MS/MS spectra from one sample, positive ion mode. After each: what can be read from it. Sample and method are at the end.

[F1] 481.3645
(121.1001, 180) <C9H13+>
(133.1004, 121) <C10H13+>
(135.1159, 128) <C10H15+>
(161.1307, 156) <C12H17+>
(163.1465, 263) <C12H19+>
(175.1458, 116)
(177.1622, 117) <C13H21+>
(189.1618, 180) <C14H21+>
(201.1611, 131)
(203.1784, 243) <C15H23+>
(207.1730, 127) <C14H23O+>
(215.1781, 149) <C16H23+>
(217.1947, 114) <C16H25+>
(221.1904, 136)
(229.1943, 122) <C17H25+>
(423.3631, 333)
(441.3714, 214) <C30H49O2+ (loss of HNaO)>
(481.3640, 999) <C30H50NaO3+ precursor>
Assignment: Ion C30H50NaO3+, likely [M+Na]+ of C30H50O3; structure open. (p = 0.86). Eluted at 443 s.

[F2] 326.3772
(95.0851, 24)
(186.2203, 175) <C12H28N+>
(187.2224, 25)
(326.3779, 999) <C22H48N+ precursor>
Assignment: Tentatively Didecyl-dimethylammonium, CCCCCCCCCC[N+](C)(C)CCCCCCCCCC or a related isomer (C22H48N, [M]+). Likely class: Organonitrogen compounds. (p = 0.57). Eluted at 448 s.
Structure candidates for C22H48N [M]+, most likely first: 0.57 Didecyl-dimethylammonium, CCCCCCCCCC[N+](C)(C)CCCCCCCCCC; 0.43 something else

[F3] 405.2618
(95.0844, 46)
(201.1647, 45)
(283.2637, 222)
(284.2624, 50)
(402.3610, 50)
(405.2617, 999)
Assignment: Tentative composition C24H37O5+. This scan alone may not settle the call. Eluted at 413 s.

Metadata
Sample origin: Acinonyx jubatus
MS platform: maXis
Health: unhealthy
Material: feces
Method: C18 positive ESI maXis
Treatment: original diet (Special Beef)
Dataset: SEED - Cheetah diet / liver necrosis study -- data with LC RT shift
